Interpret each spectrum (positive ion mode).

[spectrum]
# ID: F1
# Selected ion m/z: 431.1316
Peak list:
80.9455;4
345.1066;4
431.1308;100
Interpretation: Ion formula C20H24NaO9+; adduct and structure open. This ion alone may not settle the call. Eluted at 5.5 min.

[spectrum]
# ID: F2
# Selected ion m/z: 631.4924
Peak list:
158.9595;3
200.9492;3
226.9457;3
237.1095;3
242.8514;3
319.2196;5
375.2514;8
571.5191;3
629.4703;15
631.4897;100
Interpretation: Ion formula C37H68NaO6+; adduct and structure open. Eluted at 10.6 min.

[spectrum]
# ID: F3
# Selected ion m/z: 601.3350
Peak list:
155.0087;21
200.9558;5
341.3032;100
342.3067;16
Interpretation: A weak lead: LPI 18:0, C27H53O12P, [M+H]+. (p = 0.55). Eluted at 7.4 min.

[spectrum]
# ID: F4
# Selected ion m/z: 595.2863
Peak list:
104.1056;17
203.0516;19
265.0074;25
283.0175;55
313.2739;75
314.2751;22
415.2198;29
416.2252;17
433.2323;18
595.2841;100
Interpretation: Ion formula C25H49NaO12P+; adduct and structure open. Likely class: Glycerophospholipids. (p = 0.99). Eluted at 6.8 min.

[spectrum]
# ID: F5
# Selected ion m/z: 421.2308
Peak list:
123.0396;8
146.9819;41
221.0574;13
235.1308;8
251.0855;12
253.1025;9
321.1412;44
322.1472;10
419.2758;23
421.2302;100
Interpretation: Tentatively Tri(butoxyethyl)phosphate, CCCCOCCOP(=O)(OCCOCCCC)OCCOCCCC (C18H39O7P, [M+Na]+). Eluted at 12.3 min.

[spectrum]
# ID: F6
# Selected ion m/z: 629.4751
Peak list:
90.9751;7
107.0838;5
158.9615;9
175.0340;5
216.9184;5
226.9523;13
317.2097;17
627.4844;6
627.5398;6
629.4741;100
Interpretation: Tentative composition C37H66NaO6+. This spectrum alone may not be enough to confirm it. Eluted at 10.7 min.

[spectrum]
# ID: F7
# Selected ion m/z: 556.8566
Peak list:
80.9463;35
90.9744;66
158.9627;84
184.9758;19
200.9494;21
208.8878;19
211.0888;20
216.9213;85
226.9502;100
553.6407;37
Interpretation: Reads as inorganic or metal-containing ion. (p = 0.80). Eluted at 11.2 min.

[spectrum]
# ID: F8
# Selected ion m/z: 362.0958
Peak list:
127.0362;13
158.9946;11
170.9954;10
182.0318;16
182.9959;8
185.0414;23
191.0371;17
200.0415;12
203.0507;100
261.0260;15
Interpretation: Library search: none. Formula: undetermined. Losses from the precursor: C6H10O5 to 200.0415, C6H12O6 to 182.0318. Eluted at 0.3 min.

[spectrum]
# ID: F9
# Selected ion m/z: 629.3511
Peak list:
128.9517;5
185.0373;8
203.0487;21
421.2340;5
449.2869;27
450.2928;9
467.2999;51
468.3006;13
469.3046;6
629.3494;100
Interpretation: Ion formula C30H54NaO12+; adduct and structure open. Eluted at 7.2 min.

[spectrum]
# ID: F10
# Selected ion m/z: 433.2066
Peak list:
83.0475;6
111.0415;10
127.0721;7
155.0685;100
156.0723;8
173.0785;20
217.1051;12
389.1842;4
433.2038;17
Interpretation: Tentatively 1,4,7,14,17,20-hexaoxacyclohexacosane-8,13,21,26-tetrone, O=C1CCCCC(=O)OCCOCCOC(=O)CCCCC(=O)OCCOCCO1 (C20H32O10, [M+H]+). Likely class: Carboxylic acids and derivatives. (p = 0.65). Eluted at 5.1 min.
Possible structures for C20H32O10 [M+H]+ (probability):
1,4,7,14,17,20-hexaoxacyclohexacosane-8,13,21,26-tetrone, O=C1CCCCC(=O)OCCOCCOC(=O)CCCCC(=O)OCCOCCO1 0.65
other 0.35

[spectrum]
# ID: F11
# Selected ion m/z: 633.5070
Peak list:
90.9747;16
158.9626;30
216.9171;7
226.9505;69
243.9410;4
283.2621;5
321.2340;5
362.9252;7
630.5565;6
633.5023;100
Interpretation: Reads as inorganic or metal-containing ion. (p = 0.80). Eluted at 11.3 min.

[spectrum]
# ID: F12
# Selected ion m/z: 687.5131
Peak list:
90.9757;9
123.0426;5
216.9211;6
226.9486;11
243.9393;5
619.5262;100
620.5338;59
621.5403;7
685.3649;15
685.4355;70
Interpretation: Reads as inorganic or metal-containing ion. (p = 0.80). Eluted at 13.1 min.

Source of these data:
Source given for the study: food metagenome
Acquired on: maXis
Preparation in this study: Food powders extracted with ethanol or methanol (10x dilution); C18 reversed-phase UHPLC, Bruker maXis Impact QTOF, positive mode LC-MS/MS.
Material: ready-to-use supplementary food
Method: C18 RP-UHPLC maXis positive
Extract: ethanol
Dataset: Peanut powders and RUSF
